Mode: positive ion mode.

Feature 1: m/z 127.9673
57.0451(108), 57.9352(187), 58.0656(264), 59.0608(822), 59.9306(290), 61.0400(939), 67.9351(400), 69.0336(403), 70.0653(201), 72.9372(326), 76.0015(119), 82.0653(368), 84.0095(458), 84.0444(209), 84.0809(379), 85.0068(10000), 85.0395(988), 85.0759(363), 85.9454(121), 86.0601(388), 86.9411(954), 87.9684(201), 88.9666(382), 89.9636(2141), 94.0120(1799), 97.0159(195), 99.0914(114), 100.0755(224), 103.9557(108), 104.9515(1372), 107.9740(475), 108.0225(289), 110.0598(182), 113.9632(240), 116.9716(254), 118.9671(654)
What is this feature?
Not annotated. Elutes at 714 s.

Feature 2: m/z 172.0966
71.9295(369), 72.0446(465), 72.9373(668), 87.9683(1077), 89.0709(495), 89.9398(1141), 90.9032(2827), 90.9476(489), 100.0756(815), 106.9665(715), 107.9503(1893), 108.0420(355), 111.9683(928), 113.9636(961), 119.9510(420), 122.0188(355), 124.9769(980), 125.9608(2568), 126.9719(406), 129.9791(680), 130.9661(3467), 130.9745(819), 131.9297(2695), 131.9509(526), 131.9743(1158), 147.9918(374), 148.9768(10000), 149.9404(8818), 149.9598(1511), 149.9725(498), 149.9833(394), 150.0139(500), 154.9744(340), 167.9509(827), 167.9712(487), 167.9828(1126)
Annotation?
Ion formula probably C8H14NO3+. Much of the strong signal is not assigned to this ion. Elutes at 744 s.

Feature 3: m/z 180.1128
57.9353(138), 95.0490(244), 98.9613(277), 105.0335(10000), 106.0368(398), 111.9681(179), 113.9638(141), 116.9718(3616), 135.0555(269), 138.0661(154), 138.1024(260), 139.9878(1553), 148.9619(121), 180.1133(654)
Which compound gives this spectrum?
C9H14N3O+; most likely C9H13N3O as [M+H]+. No structure assigned. Elutes at 521 s.
Peaks:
  105.0335: C7H5O+ loss of C2H9N3
  180.1133: C9H14N3O+ (precursor)

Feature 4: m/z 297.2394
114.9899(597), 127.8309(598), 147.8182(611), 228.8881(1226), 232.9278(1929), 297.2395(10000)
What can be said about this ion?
Likely inorganic or metal-containing ion. This scan alone may not settle the call. Elutes at 421 s.

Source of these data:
Sample origin: Homo sapiens
Instrument: Q Exactive
Method: C18 RP-UHPLC, positive mode, Q Exactive
Material: urine
Dataset: IIN - Seed Urine Data
